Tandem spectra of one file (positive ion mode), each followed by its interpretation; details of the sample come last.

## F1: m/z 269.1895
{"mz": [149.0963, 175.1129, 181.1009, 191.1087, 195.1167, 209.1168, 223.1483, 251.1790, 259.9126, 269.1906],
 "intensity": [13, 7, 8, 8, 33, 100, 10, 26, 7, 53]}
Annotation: Ion formula C19H25O+; adduct and structure open. This scan alone may not settle the call. Retention 4.4 min.

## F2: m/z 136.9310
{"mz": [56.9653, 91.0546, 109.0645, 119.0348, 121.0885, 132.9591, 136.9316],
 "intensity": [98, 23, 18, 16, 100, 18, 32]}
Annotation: Neutral losses: HPO3 to 56.9653. Retention 0.9 min.

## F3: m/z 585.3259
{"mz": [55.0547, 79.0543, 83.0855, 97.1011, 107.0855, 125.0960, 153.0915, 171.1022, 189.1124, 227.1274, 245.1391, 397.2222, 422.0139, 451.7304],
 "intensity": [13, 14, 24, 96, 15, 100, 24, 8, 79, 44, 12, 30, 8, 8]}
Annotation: Best ion formula, uncertain: C30H49O11+. Retention 5.6 min.
Peak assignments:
  397.2222: C21H33O7+ loss of C9H16O4
  245.1391: C12H21O5+
  227.1274: C12H19O4+
  189.1124: C9H17O4+
  171.1022: C9H15O3+
  153.0915: C9H13O2+
  125.0960: C8H13O+
  107.0855: C8H11+
  97.1011: C7H13+
  83.0855: C6H11+
  79.0543: C6H7+
  55.0547: C4H7+

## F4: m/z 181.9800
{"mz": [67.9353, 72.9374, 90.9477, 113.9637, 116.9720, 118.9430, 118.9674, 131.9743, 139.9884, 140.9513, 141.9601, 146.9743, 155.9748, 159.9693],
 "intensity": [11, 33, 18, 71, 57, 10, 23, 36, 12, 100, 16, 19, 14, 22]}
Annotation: Reads as inorganic or metal-containing ion. Retention 12.1 min.

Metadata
Sample origin: Rattus norvegicus
MS platform: Q Exactive
Preparation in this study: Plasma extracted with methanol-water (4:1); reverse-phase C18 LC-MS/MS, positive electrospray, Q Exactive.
Material: blood plasma
Treatment: prebiotic diet
Method: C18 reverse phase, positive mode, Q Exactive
Time: day 60
Extract: methanol-water (4:1)
Light cycle: circadian disruption
Strain: Sprague-Dawley
Latitude and longitude as deposited: 40.10 N, 102.50 W
Dataset: ONR Primary - Rat - plasma
